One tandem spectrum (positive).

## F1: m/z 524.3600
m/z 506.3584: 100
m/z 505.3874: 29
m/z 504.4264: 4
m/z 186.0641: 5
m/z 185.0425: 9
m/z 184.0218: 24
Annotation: The ion is C26H53NO7P+. What was isolated is the M+2 isotope of that ion. Retention 7.7 min.

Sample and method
Organism: Homo sapiens
Acquired on: LTQ Velos ETD
Sample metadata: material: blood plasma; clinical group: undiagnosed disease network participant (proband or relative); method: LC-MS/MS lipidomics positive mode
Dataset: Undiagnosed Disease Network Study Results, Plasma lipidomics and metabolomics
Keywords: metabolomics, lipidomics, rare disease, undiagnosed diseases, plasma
